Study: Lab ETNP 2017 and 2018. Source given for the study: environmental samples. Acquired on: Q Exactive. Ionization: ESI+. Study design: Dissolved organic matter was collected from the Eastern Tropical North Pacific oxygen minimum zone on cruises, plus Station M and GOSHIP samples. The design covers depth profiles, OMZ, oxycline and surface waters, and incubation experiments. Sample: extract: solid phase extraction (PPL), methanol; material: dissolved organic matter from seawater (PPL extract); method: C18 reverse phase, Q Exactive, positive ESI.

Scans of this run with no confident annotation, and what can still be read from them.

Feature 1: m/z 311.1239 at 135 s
124.0759 : 10.64 = C7H10NO+
136.0761 : 9.60 = C8H10NO+
159.0805 : 8.28 = C11H11O+
175.0748 : 9.79 = C11H11O2+
176.1074 : 9.04 = C11H14NO+
177.0902 : 9.85 = C11H13O2+
201.0903 : 9.70 = C13H13O2+
204.1028 : 9.93 = C12H14NO2+
206.1177 : 8.39 = C12H16NO2+
207.1138 : 7.65 = C11H15N2O2+
220.0974 : 12.10 = C12H14NO3+
222.1125 : 10.05 = C12H16NO3+
247.1070 : 12.85 = C13H15N2O3+
248.0911 : 13.63 = C13H14NO4+
249.1243 : 9.06 = C13H17N2O3+
250.1085 : 10.06 = C13H16NO4+
251.1037 : 8.65 = C12H15N2O4+
263.1398 : 8.16
265.1191 : 27.96 = C13H17N2O4+
266.1024 : 13.97 = C13H16NO5+
267.1329 : 10.07
275.1009 : 16.53
276.0891 : 9.77
293.1132 : 69.72 = C14H17N2O5+
293.1500 : 31.10
294.0976 : 19.80 = C14H16NO6+
294.1356 : 7.72
311.1249 : 100.00 = C14H19N2O6+ (precursor)
Assignment: C14H19N2O6+; most likely C14H18N2O6 as [M+H]+. No structure assigned.

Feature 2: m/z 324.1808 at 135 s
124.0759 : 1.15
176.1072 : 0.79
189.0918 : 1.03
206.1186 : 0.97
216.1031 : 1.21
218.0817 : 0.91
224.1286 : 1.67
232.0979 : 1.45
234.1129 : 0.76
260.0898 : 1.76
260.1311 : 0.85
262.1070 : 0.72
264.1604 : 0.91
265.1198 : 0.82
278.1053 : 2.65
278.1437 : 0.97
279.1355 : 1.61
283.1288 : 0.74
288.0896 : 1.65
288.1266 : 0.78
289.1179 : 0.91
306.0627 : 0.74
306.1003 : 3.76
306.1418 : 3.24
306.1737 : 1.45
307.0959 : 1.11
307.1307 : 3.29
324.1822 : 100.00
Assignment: Ion formula probably C17H26NO5+. A better scan would help confirm this.

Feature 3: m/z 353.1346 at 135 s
157.1016 : 6.44 = C12H13+
159.0807 : 6.80 = C11H11O+
173.0964 : 8.76 = C12H13O+
185.0962 : 7.05 = C13H13O+
187.0756 : 9.40 = C12H11O2+
201.0546 : 9.05 = C12H9O3+
201.0911 : 8.54 = C13H13O2+
213.0906 : 9.58 = C14H13O2+
215.1072 : 9.20 = C14H15O2+
233.0811 : 6.78 = C13H13O4+
243.0987 : 10.70 = C10H15N2O5+
246.1136 : 7.83 = C14H16NO3+
271.0991 : 8.05
289.0756 : 8.21
289.1141 : 19.51
290.1004 : 12.42
291.1349 : 10.43 = C15H19N2O4+
293.1122 : 12.29
307.0873 : 12.16
307.1280 : 20.50
309.1447 : 7.69 = C15H21N2O5+
317.1112 : 25.81
318.0983 : 8.55 = C16H16NO6+
335.0842 : 13.78
335.1233 : 70.36 = C16H19N2O6+
335.1611 : 12.85
336.1053 : 17.24
353.1349 : 100.00 = C16H21N2O7+ (precursor)
Assignment: Ion formula probably C16H21N2O7+.

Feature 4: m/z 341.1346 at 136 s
124.0758 : 13.78 = C7H10NO+
149.0598 : 10.80 = C9H9O2+
159.0808 : 12.15 = C11H11O+
173.0961 : 10.69 = C12H13O+
175.0754 : 11.73 = C11H11O2+
187.0754 : 10.64 = C12H11O2+
188.1078 : 11.53 = C12H14NO+
189.0907 : 17.15 = C12H13O2+
203.0702 : 11.88 = C12H11O3+
213.0914 : 12.49 = C14H13O2+
217.0869 : 14.23 = C13H13O3+
231.0655 : 11.00 = C13H11O4+
231.1023 : 13.76 = C14H15O3+
259.0988 : 16.38
260.0916 : 15.81 = C14H14NO4+
277.0725 : 11.03
277.1135 : 30.87
278.1024 : 31.83 = C14H16NO5+
295.1286 : 24.79 = C14H19N2O5+
296.1116 : 18.18
305.0702 : 12.09
305.1090 : 28.53
306.0984 : 20.11 = C15H16NO6+
323.0837 : 21.49
323.1239 : 83.17 = C15H19N2O6+
323.1628 : 15.48
324.1063 : 38.91
341.1360 : 100.00 = C15H21N2O7+ (precursor)
Assignment: C15H21N2O7+; most likely C15H20N2O7 as [M+H]+. No structure assigned.

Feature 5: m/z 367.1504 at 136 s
110.0601 : 6.08 = C6H8NO+
124.0760 : 7.18 = C7H10NO+
173.0964 : 7.95 = C12H13O+
187.0764 : 6.82 = C12H11O2+
201.0916 : 7.90 = C13H13O2+
213.0912 : 5.77 = C14H13O2+
229.0870 : 6.51 = C14H13O3+
232.0975 : 6.34 = C13H14NO3+
241.0862 : 5.69 = C15H13O3+
257.0794 : 5.33
260.0921 : 7.37 = C14H14NO4+
275.1002 : 5.80 = C11H17NO7+•
285.0778 : 7.23
285.1151 : 6.19
286.1076 : 6.32 = C16H16NO4+
303.0913 : 12.45
303.1306 : 9.14 = C13H21NO7+•
305.1113 : 6.54
305.1505 : 6.64 = C16H21N2O4+
307.1296 : 7.50 = C15H19N2O5+
321.1065 : 15.89
321.1448 : 10.60 = C16H21N2O5+
331.0887 : 9.96
331.1274 : 14.90
349.1015 : 33.98
349.1400 : 37.13 = C17H21N2O6+
350.1280 : 13.59
367.1514 : 100.00 = C17H23N2O7+ (precursor)
Assignment: Ion formula probably C17H23N2O7+. A better scan would help confirm this.

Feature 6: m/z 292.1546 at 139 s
95.0491 : 1.00 = C6H7O+
110.0964 : 2.05 = C7H12N+
140.0702 : 0.90 = C7H10NO2+
162.0919 : 4.24 = C10H12NO+
176.1437 : 4.50 = C12H18N+
180.1018 : 2.42 = C10H14NO2+
190.0866 : 1.14 = C11H12NO2+
204.1017 : 1.12 = C12H14NO2+
218.1172 : 1.14 = C13H16NO2+
228.1395 : 1.02 = C15H18NO+
230.1183 : 1.27 = C14H16NO2+
230.1548 : 0.95 = C15H20NO+
232.0975 : 0.87 = C13H14NO3+
232.1345 : 1.06 = C14H18NO2+
246.1108 : 2.16
246.1506 : 1.01
247.1082 : 1.32
247.1481 : 0.92
248.1291 : 1.79 = C14H18NO3+
256.1356 : 1.08
264.1208 : 1.06
274.0770 : 0.89
274.1087 : 5.92
274.1456 : 4.21
274.1814 : 1.53
275.1047 : 1.63
275.1402 : 2.12
292.1557 : 100.00 = C16H22NO4+ (precursor)
Assignment: C16H22NO4+; most likely C16H21NO4 as [M+H]+. No structure assigned.

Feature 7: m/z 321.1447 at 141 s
121.0649 : 1.94 = C8H9O+
124.0757 : 1.66 = C7H10NO+
145.1015 : 2.30 = C11H13+
157.1015 : 1.68 = C12H13+
173.0963 : 1.73 = C12H13O+
187.0757 : 2.19 = C12H11O2+
201.0909 : 1.76 = C13H13O2+
231.1119 : 1.72
232.0971 : 1.78 = C13H14NO3+
257.0894 : 2.43
257.1306 : 1.77
258.1124 : 2.33 = C15H16NO3+
259.1064 : 2.54
259.1448 : 2.67 = C15H19N2O2+
260.0920 : 1.73 = C14H14NO4+
261.0857 : 1.96
275.1011 : 2.89
275.1060 : 2.97
275.1407 : 5.05
276.1255 : 2.78
277.1194 : 2.13 = C14H17N2O4+
277.1558 : 3.80 = C15H21N2O3+
285.1233 : 2.58 = C16H17N2O3+
303.0973 : 9.19
303.1345 : 17.33 = C16H19N2O4+
304.0831 : 1.85
304.1205 : 2.79
321.1463 : 100.00 = C16H21N2O5+ (precursor)
Assignment: The ion is C16H21N2O5+. A better scan would help confirm this.

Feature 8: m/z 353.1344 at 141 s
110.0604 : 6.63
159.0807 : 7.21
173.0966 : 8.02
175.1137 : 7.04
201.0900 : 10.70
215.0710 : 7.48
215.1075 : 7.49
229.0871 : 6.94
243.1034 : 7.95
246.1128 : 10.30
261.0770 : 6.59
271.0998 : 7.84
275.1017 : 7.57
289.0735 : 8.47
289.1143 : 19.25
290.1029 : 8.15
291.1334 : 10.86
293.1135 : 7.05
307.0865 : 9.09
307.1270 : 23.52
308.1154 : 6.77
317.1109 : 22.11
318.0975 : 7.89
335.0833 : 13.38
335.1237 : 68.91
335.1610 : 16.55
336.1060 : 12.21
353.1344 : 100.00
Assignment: The ion is C16H21N2O7+. A better scan would help confirm this.

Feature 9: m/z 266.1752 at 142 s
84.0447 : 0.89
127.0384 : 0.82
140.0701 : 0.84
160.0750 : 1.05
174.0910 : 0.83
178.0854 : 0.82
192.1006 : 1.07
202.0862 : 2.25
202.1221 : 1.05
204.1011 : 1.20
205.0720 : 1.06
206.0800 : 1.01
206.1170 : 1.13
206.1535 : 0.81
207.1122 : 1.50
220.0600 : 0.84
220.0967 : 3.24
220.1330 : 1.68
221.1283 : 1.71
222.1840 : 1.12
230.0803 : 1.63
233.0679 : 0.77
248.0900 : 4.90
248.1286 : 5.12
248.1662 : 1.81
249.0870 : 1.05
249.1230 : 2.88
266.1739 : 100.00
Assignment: The ion is C15H24NO3+.

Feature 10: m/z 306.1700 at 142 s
96.0809 : 2.04 = C6H10N+
136.0760 : 0.69 = C8H10NO+
148.0755 : 0.64 = C9H10NO+
150.0914 : 0.88 = C9H12NO+
158.0957 : 0.69 = C11H12N+
160.0761 : 0.72 = C10H10NO+
174.0917 : 0.74 = C11H12NO+
178.0861 : 0.66 = C10H12NO2+
204.1028 : 0.64 = C12H14NO2+
206.1177 : 1.46 = C12H16NO2+
218.1178 : 0.75 = C13H16NO2+
232.1318 : 0.62
242.1183 : 0.90 = C15H16NO2+
260.0934 : 0.97
260.1316 : 1.47
260.1639 : 0.67 = C16H22NO2+
261.1233 : 1.00
262.1450 : 0.78 = C15H20NO3+
265.1187 : 0.98
271.0805 : 0.78
274.1447 : 1.56 = C16H20NO3+
288.0913 : 1.24
288.1277 : 2.99
288.1651 : 2.16
288.1943 : 0.62
289.1195 : 2.01
289.1559 : 0.91
306.1707 : 100.00 = C17H24NO4+ (precursor)
Assignment: Ion formula probably C17H24NO4+.

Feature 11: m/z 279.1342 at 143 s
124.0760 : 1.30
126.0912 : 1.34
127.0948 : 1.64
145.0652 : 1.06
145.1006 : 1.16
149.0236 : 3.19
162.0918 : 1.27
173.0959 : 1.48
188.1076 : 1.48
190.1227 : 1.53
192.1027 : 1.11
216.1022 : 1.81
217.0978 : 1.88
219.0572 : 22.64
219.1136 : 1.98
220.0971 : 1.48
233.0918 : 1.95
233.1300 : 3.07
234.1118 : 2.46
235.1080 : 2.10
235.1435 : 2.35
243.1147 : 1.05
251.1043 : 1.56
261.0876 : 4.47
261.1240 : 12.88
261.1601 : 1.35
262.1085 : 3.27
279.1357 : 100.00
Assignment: The ion is C14H19N2O4+. A better scan would help confirm this.

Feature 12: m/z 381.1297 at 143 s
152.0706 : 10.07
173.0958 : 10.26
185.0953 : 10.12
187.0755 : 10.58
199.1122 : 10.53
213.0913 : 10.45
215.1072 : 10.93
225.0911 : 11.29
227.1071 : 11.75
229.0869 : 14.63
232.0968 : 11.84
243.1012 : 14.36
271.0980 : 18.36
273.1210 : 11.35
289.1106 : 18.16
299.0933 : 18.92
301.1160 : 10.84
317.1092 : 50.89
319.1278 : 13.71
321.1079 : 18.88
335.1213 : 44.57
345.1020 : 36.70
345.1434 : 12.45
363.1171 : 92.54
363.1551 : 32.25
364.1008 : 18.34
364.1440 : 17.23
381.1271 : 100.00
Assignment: Precursor loses C2H4O2 to 321.1079. By mass alone: 173.0958 C12H13O+, 152.0706 C8H10NO2+.

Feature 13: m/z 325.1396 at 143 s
110.0599 : 5.14 = C6H8NO+
124.0758 : 8.59 = C7H10NO+
145.1016 : 4.90 = C11H13+
147.0807 : 4.95 = C10H11O+
173.0968 : 5.64 = C12H13O+
187.0758 : 4.64 = C12H11O2+
189.0902 : 5.35 = C12H13O2+
215.0710 : 5.91 = C13H11O3+
217.0867 : 4.58 = C13H13O3+
218.1172 : 5.30 = C13H16NO2+
220.0973 : 7.22 = C12H14NO3+
261.0792 : 4.61
261.1250 : 11.91
262.1065 : 11.40
263.0488 : 9.19
263.1403 : 6.32 = C14H19N2O3+
265.1184 : 6.95 = C13H17N2O4+
279.0959 : 6.76
279.1343 : 14.37 = C14H19N2O4+
280.1163 : 6.06
289.1169 : 13.35
290.1038 : 8.01
307.0424 : 9.19
307.0920 : 13.68
307.1293 : 49.80 = C15H19N2O5+
307.1672 : 5.89
308.1148 : 13.44
325.1408 : 100.00 = C15H21N2O6+ (precursor)
Assignment: C15H21N2O6+; most likely C15H20N2O6 as [M+H]+. No structure assigned.

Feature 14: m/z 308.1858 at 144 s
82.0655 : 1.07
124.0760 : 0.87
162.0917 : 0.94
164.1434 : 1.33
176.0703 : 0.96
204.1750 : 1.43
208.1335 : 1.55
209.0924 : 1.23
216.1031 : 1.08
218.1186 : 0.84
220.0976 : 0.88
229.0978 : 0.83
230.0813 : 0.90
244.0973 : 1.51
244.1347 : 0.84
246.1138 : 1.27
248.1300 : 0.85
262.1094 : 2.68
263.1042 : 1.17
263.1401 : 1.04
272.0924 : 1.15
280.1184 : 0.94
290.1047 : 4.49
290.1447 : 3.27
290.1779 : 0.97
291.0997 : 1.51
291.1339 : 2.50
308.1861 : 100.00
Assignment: Ion formula probably C17H26NO4+. A better scan would help confirm this.

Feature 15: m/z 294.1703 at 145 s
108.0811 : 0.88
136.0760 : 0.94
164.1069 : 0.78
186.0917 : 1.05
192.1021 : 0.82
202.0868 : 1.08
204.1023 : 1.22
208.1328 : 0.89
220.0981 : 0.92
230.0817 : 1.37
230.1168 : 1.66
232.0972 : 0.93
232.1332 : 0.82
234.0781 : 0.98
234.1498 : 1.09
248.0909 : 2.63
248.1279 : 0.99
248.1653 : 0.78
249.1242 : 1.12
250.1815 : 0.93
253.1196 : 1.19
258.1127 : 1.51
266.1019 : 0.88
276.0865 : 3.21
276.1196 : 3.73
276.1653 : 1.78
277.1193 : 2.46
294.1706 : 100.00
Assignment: Ion formula probably C16H24NO4+.

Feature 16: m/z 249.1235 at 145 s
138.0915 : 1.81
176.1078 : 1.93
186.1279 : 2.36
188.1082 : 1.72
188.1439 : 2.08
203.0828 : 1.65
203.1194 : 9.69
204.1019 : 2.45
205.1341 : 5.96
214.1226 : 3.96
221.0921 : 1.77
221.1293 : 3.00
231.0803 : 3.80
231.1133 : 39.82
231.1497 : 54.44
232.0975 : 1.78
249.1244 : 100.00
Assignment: Ion formula probably C13H17N2O3+.

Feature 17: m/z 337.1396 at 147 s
124.0760 : 2.58 = C7H10NO+
157.1015 : 2.63 = C12H13+
159.0808 : 2.32 = C11H11O+
173.0967 : 2.38 = C12H13O+
185.0963 : 2.88 = C13H13O+
201.0910 : 2.19 = C13H13O2+
203.0708 : 2.16 = C12H11O3+
213.0913 : 2.44 = C14H13O2+
227.1070 : 2.84 = C15H15O2+
229.0865 : 2.77 = C14H13O3+
245.0826 : 2.53
247.1446 : 2.36 = C14H19N2O2+
259.1072 : 2.48 = C14H15N2O3+
273.1241 : 5.65 = C15H17N2O3+
274.1071 : 2.53 = C15H16NO4+
275.1409 : 6.41
277.1200 : 4.89
291.0929 : 5.25
291.1336 : 9.50 = C15H19N2O4+
292.1174 : 3.85 = C15H18NO5+
293.1511 : 4.64
301.1161 : 5.99
302.1026 : 3.70 = C16H16NO5+
319.0915 : 8.34
319.1287 : 28.39 = C16H19N2O5+
319.1659 : 5.44
320.1149 : 5.37
337.1402 : 100.00 = C16H21N2O6+ (precursor)
Assignment: C16H21N2O6+; most likely C16H20N2O6 as [M+H]+. No structure assigned.

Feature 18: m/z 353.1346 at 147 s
145.1011 : 7.75 = C11H13+
147.0807 : 7.57 = C10H11O+
154.0866 : 7.71 = C8H12NO2+
159.0809 : 8.49 = C11H11O+
173.0963 : 9.99 = C12H13O+
189.0915 : 8.17 = C12H13O2+
201.0908 : 12.88 = C13H13O2+
215.0704 : 8.50 = C13H11O3+
218.1185 : 7.67 = C13H16NO2+
229.0863 : 8.13 = C14H13O3+
243.0997 : 10.20
246.1122 : 10.10 = C14H16NO3+
271.0977 : 10.58
272.0921 : 8.35 = C15H14NO4+
275.0976 : 7.89
289.1138 : 27.63
290.1034 : 9.93 = C15H16NO5+
291.1346 : 12.07 = C15H19N2O4+
293.1135 : 14.42 = C14H17N2O5+
307.0876 : 9.88
307.1277 : 18.04
317.1106 : 28.22
318.0977 : 12.36 = C16H16NO6+
335.0827 : 11.15
335.1233 : 74.72 = C16H19N2O6+
335.1617 : 20.47
336.1111 : 16.02
353.1345 : 100.00 = C16H21N2O7+ (precursor)
Assignment: Ion formula probably C16H21N2O7+.

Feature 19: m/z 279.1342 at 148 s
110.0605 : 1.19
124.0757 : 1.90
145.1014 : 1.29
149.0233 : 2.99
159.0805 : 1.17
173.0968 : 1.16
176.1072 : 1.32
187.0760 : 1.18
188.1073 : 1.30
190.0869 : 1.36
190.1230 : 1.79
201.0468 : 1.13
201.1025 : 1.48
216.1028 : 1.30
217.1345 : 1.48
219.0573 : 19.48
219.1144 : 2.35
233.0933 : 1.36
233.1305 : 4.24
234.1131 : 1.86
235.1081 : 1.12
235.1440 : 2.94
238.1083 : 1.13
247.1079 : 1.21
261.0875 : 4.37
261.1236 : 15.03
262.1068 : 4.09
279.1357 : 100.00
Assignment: The ion is C14H19N2O4+. A better scan would help confirm this.
